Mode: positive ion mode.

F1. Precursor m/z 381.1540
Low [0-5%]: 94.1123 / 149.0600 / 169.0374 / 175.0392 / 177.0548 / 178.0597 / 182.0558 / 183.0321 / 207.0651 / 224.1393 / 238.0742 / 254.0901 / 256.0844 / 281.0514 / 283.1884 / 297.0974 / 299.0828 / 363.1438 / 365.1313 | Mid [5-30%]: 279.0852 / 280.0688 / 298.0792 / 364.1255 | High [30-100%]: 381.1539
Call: [M+Na]+ of C18H22N4O4; best candidate, uncertain: aurantiomide B, CC(C)CC1(O)N=C(O)C(CCC(N)=O)n2c1nc1ccccc1c2=O. RT = 4.3 min.
Candidates for C18H22N4O4 [M+Na]+, with the chance of each: aurantiomide B, CC(C)CC1(O)N=C(O)C(CCC(N)=O)n2c1nc1ccccc1c2=O, p=0.68; none of these, p=0.32
Annotated peaks: 381.1539 precursor; 364.1255 C18H19N3NaO4+ (NH3 lost); 363.1438 C18H20N4NaO3+ (H2O lost); 298.0792 C13H13N3NaO4+ (C5H9N lost); 280.0688 C13H11N3NaO3+; 279.0852 C13H12N4NaO2+; 254.0901 C12H13N3NaO2+; 224.1393 C11H18N3O2+; 177.0548 C10H9O3+; 175.0392 C10H7O3+; 169.0374 C8H6N2NaO+; 149.0600 C9H9O2+

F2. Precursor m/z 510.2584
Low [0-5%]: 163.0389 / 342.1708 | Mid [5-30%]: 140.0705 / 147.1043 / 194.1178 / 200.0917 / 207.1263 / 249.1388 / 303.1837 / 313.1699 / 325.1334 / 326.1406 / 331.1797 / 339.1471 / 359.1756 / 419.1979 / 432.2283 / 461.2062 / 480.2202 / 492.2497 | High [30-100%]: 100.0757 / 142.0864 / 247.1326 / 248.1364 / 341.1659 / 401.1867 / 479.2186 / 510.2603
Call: Ion formula probably C28H36N3O6+. RT = 4.4 min.
Annotated peaks: 510.2603 precursor; 492.2497 C28H34N3O5+ (H2O lost); 479.2186 C27H31N2O6+ (CH5N lost); 461.2062 C27H29N2O5+ (CH7NO lost); 432.2283 C26H30N3O3+ (C2H6O3 lost); 419.1979 C25H27N2O4+ (C3H9NO2 lost); 401.1867 C25H25N2O3+; 359.1756 C23H23N2O2+; 331.1797 C22H23N2O+; 326.1406 C19H20NO4+; 313.1699 C22H21N2+; 303.1837 C18H25NO3+•; 247.1326 C15H19O3+; 207.1263 C12H17NO2+•; 200.0917 C9H14NO4+; 194.1178 C11H16NO2+; 163.0389 C9H7O3+; 147.1043 C10H13N+•; 142.0864 C7H12NO2+; 140.0705 C7H10NO2+; 100.0757 C5H10NO+

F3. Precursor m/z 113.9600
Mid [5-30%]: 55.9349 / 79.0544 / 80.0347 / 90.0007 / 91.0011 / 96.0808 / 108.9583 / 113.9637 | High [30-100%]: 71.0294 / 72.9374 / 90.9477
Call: No confident formula. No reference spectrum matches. RT = 4.5 min

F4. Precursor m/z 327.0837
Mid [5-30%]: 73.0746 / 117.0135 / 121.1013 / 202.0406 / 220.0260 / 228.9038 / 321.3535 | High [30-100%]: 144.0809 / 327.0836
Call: Small ions: 144.0809 C10H10N+, 121.1013 C9H13+. Ranked ion formulas (unconfirmed): C14H19N2O3S2+, score 0.09. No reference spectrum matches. RT = 4.3 min

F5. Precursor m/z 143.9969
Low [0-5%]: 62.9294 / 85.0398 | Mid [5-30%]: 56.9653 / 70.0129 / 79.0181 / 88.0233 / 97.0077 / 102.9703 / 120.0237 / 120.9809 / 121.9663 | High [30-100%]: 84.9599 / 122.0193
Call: Reads as inorganic or metal-containing ion. A better scan would help confirm this. RT = 4.4 min

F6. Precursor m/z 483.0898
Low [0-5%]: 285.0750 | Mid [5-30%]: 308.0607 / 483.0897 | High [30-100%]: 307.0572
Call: Tentatively Oroxyloside, COc1c(OC2OC(C(=O)O)C(O)C(O)C2O)cc2oc(-c3ccccc3)cc(=O)c2c1O or a related isomer (C22H20O11, [M+Na]+). Likely class: Flavonoids. RT = 4.3 min.
Candidates for C22H20O11 [M+Na]+, with the chance of each: Oroxyloside, COc1c(OC2OC(C(=O)O)C(O)C(O)C2O)cc2oc(-c3ccccc3)cc(=O)c2c1O, p=0.55; Wogonoside, COc1c(OC2OC(C(=O)O)C(O)C(O)C2O)cc(O)c2c(=O)cc(-c3ccccc3)oc12, p=0.30; COc1c(O)c(OC2OC(C(=O)O)C(O)C(O)C2O)cc2oc(-c3ccccc3)cc(=O)c12, p=0.04; none of these, p=0.11
Annotated peaks: 483.0897 precursor; 307.0572 C16H12NaO5+

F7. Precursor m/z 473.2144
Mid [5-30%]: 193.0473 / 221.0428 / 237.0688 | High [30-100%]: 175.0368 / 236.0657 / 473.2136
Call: Ion C24H34NaO8+, likely [M+Na]+ of C24H34O8; structure open. RT = 4.5 min.
Annotated peaks: 473.2136 precursor; 236.0657 C10H13NaO5+•; 221.0428 C9H10NaO5+; 193.0473 C8H10NaO4+; 175.0368 C8H8NaO3+

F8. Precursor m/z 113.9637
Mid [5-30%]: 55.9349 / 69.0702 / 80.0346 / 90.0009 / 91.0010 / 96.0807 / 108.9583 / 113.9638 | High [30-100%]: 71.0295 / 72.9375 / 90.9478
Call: Likely iron adduct ion: FeC2H4NO+. A better scan would help confirm this. RT = 4.3 min

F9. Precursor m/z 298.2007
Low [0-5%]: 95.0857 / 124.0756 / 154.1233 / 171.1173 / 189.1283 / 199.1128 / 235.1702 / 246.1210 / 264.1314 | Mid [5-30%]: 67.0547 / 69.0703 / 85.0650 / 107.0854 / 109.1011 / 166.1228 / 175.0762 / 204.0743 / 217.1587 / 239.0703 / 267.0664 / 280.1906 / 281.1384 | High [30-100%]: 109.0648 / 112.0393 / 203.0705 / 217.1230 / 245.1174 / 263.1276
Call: The ion is C16H28NO4+. This ion alone may not settle the call. Some main peaks are unassigned, so the spectrum may be mixed. RT = 4.3 min

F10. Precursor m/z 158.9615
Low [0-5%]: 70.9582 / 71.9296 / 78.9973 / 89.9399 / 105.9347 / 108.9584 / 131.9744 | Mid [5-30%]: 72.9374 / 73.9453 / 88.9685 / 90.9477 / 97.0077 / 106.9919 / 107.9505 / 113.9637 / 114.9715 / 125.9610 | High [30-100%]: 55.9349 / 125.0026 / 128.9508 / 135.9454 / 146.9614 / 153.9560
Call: Reads as inorganic or metal-containing ion. RT = 4.5 min

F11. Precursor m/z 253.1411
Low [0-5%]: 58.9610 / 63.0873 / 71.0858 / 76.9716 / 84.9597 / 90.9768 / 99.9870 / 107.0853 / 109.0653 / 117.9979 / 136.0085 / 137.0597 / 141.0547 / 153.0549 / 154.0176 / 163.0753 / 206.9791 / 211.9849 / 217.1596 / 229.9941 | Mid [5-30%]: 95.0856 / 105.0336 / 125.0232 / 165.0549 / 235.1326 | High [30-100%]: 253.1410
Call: Small ions: 95.0856 C7H11+. No confident formula. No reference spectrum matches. RT = 4.4 min

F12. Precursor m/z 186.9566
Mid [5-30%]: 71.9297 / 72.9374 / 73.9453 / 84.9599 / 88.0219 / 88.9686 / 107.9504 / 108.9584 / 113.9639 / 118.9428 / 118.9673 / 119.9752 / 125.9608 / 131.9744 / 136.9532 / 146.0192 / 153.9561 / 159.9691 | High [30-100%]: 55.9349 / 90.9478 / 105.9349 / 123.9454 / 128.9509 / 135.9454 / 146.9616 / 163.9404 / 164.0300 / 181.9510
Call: Reads as inorganic or metal-containing ion. RT = 4.4 min

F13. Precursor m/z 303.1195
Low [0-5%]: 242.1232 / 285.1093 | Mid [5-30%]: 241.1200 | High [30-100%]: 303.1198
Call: Ion C15H20NaO5+, likely [M+Na]+ of C15H20O5; structure open. Likely class: Prenol lipids. This ion alone may not settle the call. RT = 4.4 min.
Annotated peaks: 303.1198 precursor; 285.1093 C15H18NaO4+ (H2O lost); 241.1200 C14H18NaO2+ (CH2O3 lost)

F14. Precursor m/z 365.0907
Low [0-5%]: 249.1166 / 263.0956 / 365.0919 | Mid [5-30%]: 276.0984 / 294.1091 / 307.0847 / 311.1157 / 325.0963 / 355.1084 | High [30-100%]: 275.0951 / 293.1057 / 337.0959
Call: Reads as metal adduct ion. RT = 4.4 min

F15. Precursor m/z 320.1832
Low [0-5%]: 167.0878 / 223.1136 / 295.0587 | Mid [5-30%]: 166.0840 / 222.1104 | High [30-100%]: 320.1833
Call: Ion C16H27NNaO4+, likely [M+Na]+ of C16H27NO4; structure open. RT = 4.3 min.
Annotated peaks: 320.1833 precursor; 222.1104 C10H17NNaO3+ (C6H10O lost); 166.0840 C7H13NNaO2+

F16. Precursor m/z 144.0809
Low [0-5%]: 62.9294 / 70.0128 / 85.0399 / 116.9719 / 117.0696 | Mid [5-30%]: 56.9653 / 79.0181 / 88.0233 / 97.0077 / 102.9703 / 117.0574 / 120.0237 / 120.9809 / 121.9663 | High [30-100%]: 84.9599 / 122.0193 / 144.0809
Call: Ion formula probably C10H10N+. The call may need more than this one scan. Some main peaks are unassigned, so the spectrum may be mixed. RT = 4.2 min

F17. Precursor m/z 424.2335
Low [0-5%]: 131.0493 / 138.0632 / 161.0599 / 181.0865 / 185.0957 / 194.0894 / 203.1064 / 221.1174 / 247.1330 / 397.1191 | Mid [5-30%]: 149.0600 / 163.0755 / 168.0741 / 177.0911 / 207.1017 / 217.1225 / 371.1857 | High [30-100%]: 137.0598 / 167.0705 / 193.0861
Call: [M+NH4]+ of C22H30O7, probably COc1cc(CCC(O)CC(O)CCc2cc(OC)c(O)c(OC)c2)ccc1O. Likely class: Diarylheptanoids. RT = 4.2 min.
Candidates for C22H30O7 [M+NH4]+, with the chance of each: COc1cc(CCC(O)CC(O)CCc2cc(OC)c(O)c(OC)c2)ccc1O, p=0.73; none of these, p=0.27
Annotated peaks: 371.1857 C22H27O5+ (2 H2O + NH3 lost); 247.1330 C15H19O3+; 221.1174 C13H17O3+; 217.1225 C14H17O2+; 207.1017 C12H15O3+; 193.0861 C11H13O3+; 181.0865 C10H13O3+; 177.0911 C11H13O2+; 167.0705 C9H11O3+ (piece *Cc1cc(OC)c(O)c(OC)c1); 163.0755 C10H11O2+; 149.0600 C9H9O2+; 137.0598 C8H9O2+ (piece *Cc1ccc(O)c(OC)c1); 131.0493 C9H7O+

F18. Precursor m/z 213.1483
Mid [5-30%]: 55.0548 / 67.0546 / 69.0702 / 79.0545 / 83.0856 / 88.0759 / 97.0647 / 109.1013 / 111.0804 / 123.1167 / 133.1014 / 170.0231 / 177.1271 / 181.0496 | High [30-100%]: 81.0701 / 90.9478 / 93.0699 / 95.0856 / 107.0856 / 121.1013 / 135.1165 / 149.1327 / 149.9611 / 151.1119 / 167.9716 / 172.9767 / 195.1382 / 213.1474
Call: The ion is C12H21O3+. RT = 4.5 min.
Candidates for C12H20O3 [M+H]+, with the chance of each: Dihydrojasmonic Acid, CCCCCC1C(=O)CCC1CC(=O)O, p=0.20; none of these, p=0.80
Annotated peaks: 213.1474 precursor; 195.1382 C12H19O2+ (H2O lost); 177.1271 C12H17O+ (2 H2O lost); 151.1119 C10H15O+ (C2H6O2 lost); 149.1327 C11H17+ (CH2O2 + H2O lost); 135.1165 C10H15+ (C2H6O3 lost); 133.1014 C10H13+ (C2H8O3 lost); 123.1167 C9H15+ (C3H6O3 lost); 121.1013 C9H13+ (C3H8O3 lost); 111.0804 C7H11O+; 109.1013 C8H13+; 107.0856 C8H11+; 97.0647 C6H9O+; 95.0856 C7H11+; 93.0699 C7H9+; 83.0856 C6H11+; 81.0701 C6H9+; 79.0545 C6H7+; 69.0702 C5H9+; 67.0546 C5H7+; 55.0548 C4H7+

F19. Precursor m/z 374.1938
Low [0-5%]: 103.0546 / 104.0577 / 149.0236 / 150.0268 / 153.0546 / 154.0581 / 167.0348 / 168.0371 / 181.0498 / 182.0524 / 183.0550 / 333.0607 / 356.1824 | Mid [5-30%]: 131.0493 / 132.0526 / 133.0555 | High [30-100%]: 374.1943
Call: The ion is C19H29NNaO5+. This ion alone may not settle the call. RT = 4.6 min

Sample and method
Instrument: Q-Exactive plus
Preparation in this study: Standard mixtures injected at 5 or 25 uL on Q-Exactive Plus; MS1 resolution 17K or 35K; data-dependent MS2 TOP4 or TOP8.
Dose: concentration level 1
Method: MS1 resolution 17K, TOP4
Run type: standard
Material: NIH standard mixture
Data set: MassFuser evaluation - NIH and NIST datasets
Repository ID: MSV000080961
